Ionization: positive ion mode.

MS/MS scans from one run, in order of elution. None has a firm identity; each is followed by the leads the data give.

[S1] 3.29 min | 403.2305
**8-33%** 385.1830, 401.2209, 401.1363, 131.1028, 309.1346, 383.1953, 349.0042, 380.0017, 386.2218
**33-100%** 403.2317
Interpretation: Ion C24H35O3S+, likely [M+H]+ of C24H34O3S; structure open.

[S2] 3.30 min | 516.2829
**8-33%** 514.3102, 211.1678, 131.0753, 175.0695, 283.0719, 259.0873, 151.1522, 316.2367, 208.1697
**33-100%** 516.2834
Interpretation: Ion formula probably C22H46NO10S+. A better scan would help confirm this.

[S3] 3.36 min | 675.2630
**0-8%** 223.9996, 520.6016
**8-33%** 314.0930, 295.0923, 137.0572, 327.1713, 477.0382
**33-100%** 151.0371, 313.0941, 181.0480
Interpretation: Composition C34H43O14+; not identified further. A better scan would help confirm this.

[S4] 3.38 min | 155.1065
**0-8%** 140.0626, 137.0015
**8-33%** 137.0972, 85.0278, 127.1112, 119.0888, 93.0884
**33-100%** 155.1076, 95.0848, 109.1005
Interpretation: Ion C9H15O2+, likely [M+H]+ of C9H14O2; structure open. A better scan would help confirm this.
Peaks:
- m/z 85.0278 C4H5O2+ loss of C5H10
- m/z 95.0848 C7H11+ loss of C2H4O2
- m/z 109.1005 C8H13+ loss of CH2O2
- m/z 127.1112 C8H15O+ loss of CO
- m/z 155.1076 C9H15O2+ (precursor)

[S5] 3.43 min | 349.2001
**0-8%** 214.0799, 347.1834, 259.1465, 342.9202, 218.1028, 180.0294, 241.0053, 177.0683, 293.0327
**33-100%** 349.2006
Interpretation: Ion formula probably C20H29O5+. A better scan would help confirm this.

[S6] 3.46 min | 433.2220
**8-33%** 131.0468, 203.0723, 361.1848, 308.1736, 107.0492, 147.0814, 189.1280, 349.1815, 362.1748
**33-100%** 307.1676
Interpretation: Ion C24H33O7+, likely [M+H]+ of C24H32O7; structure open. A better scan would help confirm this.
Peaks:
- m/z 107.0492 C7H7O+
- m/z 189.1280 C13H17O+
- m/z 307.1676 C21H23O2+

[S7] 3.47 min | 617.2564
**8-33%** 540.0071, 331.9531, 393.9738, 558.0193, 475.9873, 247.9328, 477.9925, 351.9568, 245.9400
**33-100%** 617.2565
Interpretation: Ion formula probably C30H42NaO12+. A better scan would help confirm this. Much of the strong signal is not assigned to this ion.

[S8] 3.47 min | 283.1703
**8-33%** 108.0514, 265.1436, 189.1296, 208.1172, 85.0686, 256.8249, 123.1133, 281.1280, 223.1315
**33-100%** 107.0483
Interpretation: Ion formula probably C19H23O2+. A better scan would help confirm this.
Peaks:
- m/z 107.0483 C7H7O+
